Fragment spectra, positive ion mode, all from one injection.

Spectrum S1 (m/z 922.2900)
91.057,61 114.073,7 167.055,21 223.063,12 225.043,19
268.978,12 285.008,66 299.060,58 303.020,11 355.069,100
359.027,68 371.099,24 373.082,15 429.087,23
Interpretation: Likely siloxane background ion. Retention time: 771 s.

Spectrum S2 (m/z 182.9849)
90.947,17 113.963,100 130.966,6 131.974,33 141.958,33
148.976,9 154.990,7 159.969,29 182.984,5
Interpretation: Likely inorganic or metal-containing ion. Retention time: 788 s.

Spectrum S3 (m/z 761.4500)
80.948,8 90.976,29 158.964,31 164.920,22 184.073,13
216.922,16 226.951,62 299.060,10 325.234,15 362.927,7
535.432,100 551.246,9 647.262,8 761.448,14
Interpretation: Best ion formula, uncertain: C37H70NaO12S+. A better scan would help confirm this. Retention time: 785 s.

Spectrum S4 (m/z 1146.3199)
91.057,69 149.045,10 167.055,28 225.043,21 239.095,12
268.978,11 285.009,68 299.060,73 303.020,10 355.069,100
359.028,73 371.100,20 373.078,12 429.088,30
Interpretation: Likely siloxane background ion. Retention time: 775 s.

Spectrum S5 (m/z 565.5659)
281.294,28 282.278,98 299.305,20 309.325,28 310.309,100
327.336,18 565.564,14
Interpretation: Likely N-[2-(hexadecanoylamino)ethyl]octadecanamide, CCCCCCCCCCCCCCCCCC(=O)NCCNC(=O)CCCCCCCCCCCCCCC or a close isomer (C36H72N2O2, [M+H]+). Retention time: 772 s.
Structure candidates for C36H72N2O2 [M+H]+, most likely first: N-[2-(hexadecanoylamino)ethyl]octadecanamide, CCCCCCCCCCCCCCCCCC(=O)NCCNC(=O)CCCCCCCCCCCCCCC 0.73; none of these 0.27
Peak assignments: 565.564 C36H73N2O2+ precursor; 327.336 C20H43N2O+; 310.309 C20H40NO+; 309.325 C20H41N2+; 299.305 C18H39N2O+; 282.278 C18H36NO+; 281.294 C18H37N2+

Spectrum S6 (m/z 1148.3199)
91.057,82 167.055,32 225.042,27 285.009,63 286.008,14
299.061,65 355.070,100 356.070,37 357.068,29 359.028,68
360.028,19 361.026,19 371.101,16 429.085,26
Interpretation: Likely siloxane background ion. Retention time: 781 s.

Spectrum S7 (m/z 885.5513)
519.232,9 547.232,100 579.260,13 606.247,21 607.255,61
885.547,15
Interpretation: [M+H]+ of C55H72N4O6; a weak lead is Pheophytin-b, C=Cc1c(C)c2cc3nc(c4c5[nH]c(cc6nc(cc1[nH]2)C(C=O)=C6CC)c(C)c5C(=O)C4C(=O)OC)C(CCC(=O)OCC=C(C)CCCC(C)CCCC(C)CCCC(C)C)C3C or something close to it. Retention time: 773 s.
Structure candidates for C55H72N4O6 [M+H]+, most likely first: Pheophytin-b, C=Cc1c(C)c2cc3nc(c4c5[nH]c(cc6nc(cc1[nH]2)C(C=O)=C6CC)c(C)c5C(=O)C4C(=O)OC)C(CCC(=O)OCC=C(C)CCCC(C)CCCC(C)CCCC(C)C)C3C 0.66; none of these 0.34
Peak assignments: 885.547 C55H73N4O6+ precursor; 607.255 C35H35N4O6+; 606.247 C35H34N4O6+•; 579.260 C34H35N4O5+; 547.232 C33H31N4O4+

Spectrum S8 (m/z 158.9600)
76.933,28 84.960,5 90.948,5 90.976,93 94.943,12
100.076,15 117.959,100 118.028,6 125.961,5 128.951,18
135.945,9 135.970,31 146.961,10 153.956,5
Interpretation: Likely inorganic or metal-containing ion. Retention time: 786 s.
